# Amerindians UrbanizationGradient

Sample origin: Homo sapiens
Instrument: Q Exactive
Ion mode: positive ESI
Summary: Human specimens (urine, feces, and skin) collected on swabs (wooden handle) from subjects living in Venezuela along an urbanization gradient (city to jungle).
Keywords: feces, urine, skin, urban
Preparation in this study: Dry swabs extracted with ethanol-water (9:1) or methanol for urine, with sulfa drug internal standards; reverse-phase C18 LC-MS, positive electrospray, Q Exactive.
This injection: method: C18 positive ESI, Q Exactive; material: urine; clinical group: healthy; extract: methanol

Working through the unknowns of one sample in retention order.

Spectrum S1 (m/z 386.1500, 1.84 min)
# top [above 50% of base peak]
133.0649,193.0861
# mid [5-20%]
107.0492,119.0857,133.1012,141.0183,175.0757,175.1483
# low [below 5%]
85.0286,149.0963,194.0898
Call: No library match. No confident formula. Low-mass fragments fit 133.1012 C10H13+, 119.0857 C9H11+.

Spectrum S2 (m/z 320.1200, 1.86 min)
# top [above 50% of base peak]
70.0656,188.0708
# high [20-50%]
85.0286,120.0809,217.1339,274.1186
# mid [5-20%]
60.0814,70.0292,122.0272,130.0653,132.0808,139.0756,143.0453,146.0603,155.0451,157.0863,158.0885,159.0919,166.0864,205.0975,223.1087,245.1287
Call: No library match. No confident formula. Low-mass fragments fit 159.0919 C10H11N2+, 155.0451 C6H7N2O3+, 143.0453 C5H7N2O3+, 132.0808 C9H10N+, 130.0653 C9H8N+, 120.0809 C8H10N+, 85.0286 C4H5O2+, 70.0656 C4H8N+, 70.0292 C3H4NO+, 60.0814 C3H10N+. Commonly read as 159.0919 (tryptophan immonium), 120.0809 (phenylalanine immonium), 85.0286 (the acylcarnitine marker), though other structures fit.

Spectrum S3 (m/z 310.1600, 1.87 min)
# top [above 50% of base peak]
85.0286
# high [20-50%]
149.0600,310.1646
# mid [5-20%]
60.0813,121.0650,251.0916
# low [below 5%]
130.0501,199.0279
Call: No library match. No confident formula. Low-mass fragments fit 121.0650 C8H9O+, 85.0286 C4H5O2+, 60.0813 C3H10N+. Commonly read as 85.0286 (the acylcarnitine marker), though other structures fit.

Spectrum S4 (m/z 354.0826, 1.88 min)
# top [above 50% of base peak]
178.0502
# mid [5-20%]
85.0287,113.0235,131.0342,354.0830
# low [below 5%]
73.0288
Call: C15H16NO9+; most likely C15H15NO9 as [M+H]+. No structure assigned. Class: Organooxygen compounds.
Assigned peaks: m/z 354.0830 C15H16NO9+ precursor; m/z 178.0502 C9H8NO3+; m/z 131.0342 C5H7O4+; m/z 113.0235 C5H5O3+; m/z 85.0287 C4H5O2+; m/z 73.0288 C3H5O2+

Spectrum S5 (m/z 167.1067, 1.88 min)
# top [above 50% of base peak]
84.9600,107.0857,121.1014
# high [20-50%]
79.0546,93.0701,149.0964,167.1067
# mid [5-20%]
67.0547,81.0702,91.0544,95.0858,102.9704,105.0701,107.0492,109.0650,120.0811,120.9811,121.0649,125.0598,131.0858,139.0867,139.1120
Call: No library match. No confident formula. Losses from the precursor: H2O to 149.0964, CH2O2 to 121.1014, C2H6O to 121.0649, C2H4O2 to 107.0857. Low-mass fragments fit 149.0964 C10H13O+, 139.1120 C9H15O+, 125.0598 C7H9O2+, 121.1014 C9H13+, 121.0649 C8H9O+, 120.0811 C8H10N+, 109.0650 C7H9O+, 107.0857 C8H11+, 105.0701 C8H9+, 95.0858 C7H11+, 93.0701 C7H9+, 91.0544 C7H7+, 81.0702 C6H9+, 79.0546 C6H7+, 67.0547 C5H7+.

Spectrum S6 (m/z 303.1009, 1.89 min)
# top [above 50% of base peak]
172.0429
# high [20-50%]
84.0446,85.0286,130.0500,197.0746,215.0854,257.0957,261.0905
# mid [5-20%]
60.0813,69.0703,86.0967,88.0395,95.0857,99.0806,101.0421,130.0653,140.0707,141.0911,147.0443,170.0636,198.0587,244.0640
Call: C12H19N2O5S+; most likely C12H18N2O5S as [M+H]+. No structure assigned. Class: Carboxylic acids and derivatives.
Assigned peaks: m/z 261.0905 C10H17N2O4S+ (C2H2O lost); m/z 257.0957 C11H17N2O3S+ (CH2O2 lost); m/z 244.0640 C10H14NO4S+ (C2H5NO lost); m/z 215.0854 C9H15N2O2S+ (C3H4O3 lost); m/z 198.0587 C9H12NO2S+; m/z 197.0746 C9H13N2OS+; m/z 172.0429 C7H10NO2S+; m/z 170.0636 C8H12NOS+; m/z 147.0443 C9H7O2+; m/z 141.0911 C8H13O2+; m/z 140.0707 C7H10NO2+; m/z 130.0653 C9H8N+; m/z 130.0500 C5H8NO3+; m/z 101.0421 C5H9S+; m/z 99.0806 C6H11O+; m/z 95.0857 C7H11+; m/z 88.0395 C3H6NO2+; m/z 86.0967 C5H12N+; m/z 85.0286 C4H5O2+; m/z 84.0446 C4H6NO+; m/z 69.0703 C5H9+; m/z 60.0813 C3H10N+

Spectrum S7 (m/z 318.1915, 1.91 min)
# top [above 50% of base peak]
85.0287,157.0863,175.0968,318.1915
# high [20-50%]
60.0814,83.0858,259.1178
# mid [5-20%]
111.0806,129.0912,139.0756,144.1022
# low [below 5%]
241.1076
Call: A weak lead: CAR 8:1;O2, C15H27NO6, [M+H]+.
Assigned peaks: m/z 318.1915 C15H28NO6+ precursor; m/z 259.1178 C12H19O6+ (C3H9N lost); m/z 241.1076 C12H17O5+ (C3H11NO lost); m/z 175.0968 C8H15O4+; m/z 157.0863 C8H13O3+; m/z 144.1022 C7H14NO2+; m/z 139.0756 C8H11O2+; m/z 129.0912 C7H13O2+; m/z 111.0806 C7H11O+; m/z 85.0287 C4H5O2+; m/z 83.0858 C6H11+; m/z 60.0814 C3H10N+

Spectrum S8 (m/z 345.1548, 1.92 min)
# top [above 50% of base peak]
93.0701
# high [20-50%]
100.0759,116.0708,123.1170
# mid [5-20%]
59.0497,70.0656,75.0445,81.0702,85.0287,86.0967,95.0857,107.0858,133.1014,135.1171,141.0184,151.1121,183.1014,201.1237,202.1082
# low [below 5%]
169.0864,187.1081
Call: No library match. No confident formula. Low-mass fragments fit 151.1121 C10H15O+, 135.1171 C10H15+, 133.1014 C10H13+, 123.1170 C9H15+, 116.0708 C5H10NO2+, 107.0858 C8H11+, 100.0759 C5H10NO+, 95.0857 C7H11+, 93.0701 C7H9+, 86.0967 C5H12N+, 85.0287 C4H5O2+, 81.0702 C6H9+, 75.0445 C3H7O2+, 70.0656 C4H8N+, 59.0497 C3H7O+.

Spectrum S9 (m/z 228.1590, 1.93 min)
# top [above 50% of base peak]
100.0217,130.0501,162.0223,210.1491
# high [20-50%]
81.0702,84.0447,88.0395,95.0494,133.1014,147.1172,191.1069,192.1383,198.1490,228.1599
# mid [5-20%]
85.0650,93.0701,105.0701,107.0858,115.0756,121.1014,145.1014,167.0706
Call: The ion is C12H22NO3+. A better scan would help confirm this.
Assigned peaks: m/z 228.1599 C12H22NO3+ precursor; m/z 210.1491 C12H20NO2+ (H2O lost); m/z 198.1490 C11H20NO2+ (CH2O lost); m/z 192.1383 C12H18NO+ (2 H2O lost); m/z 147.1172 C11H15+ (CH7NO3 lost); m/z 145.1014 C11H13+ (CH9NO3 lost); m/z 133.1014 C10H13+ (C2H9NO3 lost); m/z 130.0501 C5H8NO3+ (C7H14 lost); m/z 121.1014 C9H13+; m/z 115.0756 C6H11O2+; m/z 107.0858 C8H11+; m/z 105.0701 C8H9+; m/z 95.0494 C6H7O+; m/z 93.0701 C7H9+; m/z 88.0395 C3H6NO2+; m/z 85.0650 C5H9O+; m/z 84.0447 C4H6NO+; m/z 81.0702 C6H9+

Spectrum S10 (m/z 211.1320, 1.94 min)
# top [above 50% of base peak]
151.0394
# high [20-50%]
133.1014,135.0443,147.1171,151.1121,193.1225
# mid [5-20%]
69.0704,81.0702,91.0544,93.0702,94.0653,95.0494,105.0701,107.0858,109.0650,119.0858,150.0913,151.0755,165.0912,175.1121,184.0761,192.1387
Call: C12H19O3+; most likely C12H18O3 as [M+H]+. No structure assigned.

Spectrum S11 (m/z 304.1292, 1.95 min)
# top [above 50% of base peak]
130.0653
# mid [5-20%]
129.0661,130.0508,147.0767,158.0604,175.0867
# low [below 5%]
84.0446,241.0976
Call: [M+H]+ of C15H17N3O4, probably indol-3-ylacetylglutamine, NC(=O)CCC(NC(=O)Cc1c[nH]c2ccccc12)C(=O)O. Class: Carboxylic acids and derivatives.
Assigned peaks: m/z 241.0976 C14H13N2O2+ (CH5NO2 lost); m/z 175.0867 C10H11N2O+ from *NC(=O)Cc1c[nH]c2ccccc12; m/z 158.0604 C10H8NO+ from *C(=O)Cc1c[nH]c2ccccc12; m/z 147.0767 C5H11N2O3+ from *NC(CCC(N)=O)C(=O)O; m/z 130.0653 C9H8N+ indolylmethyl (quinolinium); m/z 130.0508 C5H8NO3+ from *C(CCC(N)=O)C(=O)O; m/z 129.0661 C5H9N2O2+; m/z 84.0446 C4H6NO+
Candidates for C15H17N3O4 [M+H]+, with the chance of each: indol-3-ylacetylglutamine, NC(=O)CCC(NC(=O)Cc1c[nH]c2ccccc12)C(=O)O (72%); something else (28%)

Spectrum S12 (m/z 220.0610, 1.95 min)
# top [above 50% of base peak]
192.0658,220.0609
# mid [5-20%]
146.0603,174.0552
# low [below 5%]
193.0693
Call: Tentatively 4-hydroxy-8-methoxyquinoline-2-carboxylic acid, COc1cccc2c(O)cc(C(=O)O)nc12 (C11H9NO4, [M+H]+).
Assigned peaks: m/z 220.0609 C11H10NO4+ precursor; m/z 192.0658 C10H10NO3+ (CO lost); m/z 174.0552 C10H8NO2+ (CH2O2 lost); m/z 146.0603 C9H8NO+ (C2H2O3 lost)
Candidates for C11H9NO4 [M+H]+, with the chance of each: 4-hydroxy-8-methoxyquinoline-2-carboxylic acid, COc1cccc2c(O)cc(C(=O)O)nc12 (56%); something else (44%)

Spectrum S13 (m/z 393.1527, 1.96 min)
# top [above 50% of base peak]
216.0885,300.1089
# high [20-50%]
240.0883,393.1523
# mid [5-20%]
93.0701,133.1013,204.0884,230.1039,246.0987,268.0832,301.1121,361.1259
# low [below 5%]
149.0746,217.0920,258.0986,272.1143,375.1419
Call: Tentatively COC(=O)NC(C(=O)OC)C(O)Cc1c(C)nc2n(C)c3nc[nH]c3c(=O)n12 (C16H20N6O6, [M+H]+).
Assigned peaks: m/z 393.1523 C16H21N6O6+ precursor; m/z 375.1419 C16H19N6O5+ (H2O lost); m/z 361.1259 C15H17N6O5+ (CH4O lost); m/z 300.1089 C14H14N5O3+ (C2H7NO3 lost); m/z 216.0885 C10H10N5O+; m/z 204.0884 C9H10N5O+; m/z 133.1013 C10H13+; m/z 93.0701 C7H9+
Candidates for C16H20N6O6 [M+H]+, with the chance of each: COC(=O)NC(C(=O)OC)C(O)Cc1c(C)nc2n(C)c3nc[nH]c3c(=O)n12 (66%); COC(=O)NC(CC(O)c1c(C)nc2n(C)c3nc[nH]c3c(=O)n12)C(=O)OC (in silico) (3%); something else (31%)

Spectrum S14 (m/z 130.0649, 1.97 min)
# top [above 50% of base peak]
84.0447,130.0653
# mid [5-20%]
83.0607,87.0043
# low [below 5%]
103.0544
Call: The ion is C9H8N+. Another ion of the same compound would help confirm this. Much of the strong signal is not assigned to this ion.

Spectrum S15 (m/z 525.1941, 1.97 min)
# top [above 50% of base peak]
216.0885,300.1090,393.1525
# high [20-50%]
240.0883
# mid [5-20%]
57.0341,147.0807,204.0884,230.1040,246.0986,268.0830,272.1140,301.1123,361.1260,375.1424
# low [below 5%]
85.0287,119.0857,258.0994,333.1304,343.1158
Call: Tentatively COC(=O)NC(C(=O)OC)C(O)Cc1c(C)nc2n(C)c3c(ncn3C3OC(CO)C(O)C3O)c(=O)n12 (C21H28N6O10, [M+H]+).
Assigned peaks: m/z 393.1525 C16H21N6O6+; m/z 258.0994 C12H12N5O2+; m/z 230.1040 C11H12N5O+; m/z 216.0885 C10H10N5O+; m/z 204.0884 C9H10N5O+; m/z 147.0807 C10H11O+; m/z 119.0857 C9H11+; m/z 85.0287 C4H5O2+; m/z 57.0341 C3H5O+
Candidates for C21H28N6O10 [M+H]+, with the chance of each: COC(=O)NC(C(=O)OC)C(O)Cc1c(C)nc2n(C)c3c(ncn3C3OC(CO)C(O)C3O)c(=O)n12 (59%); something else (41%)
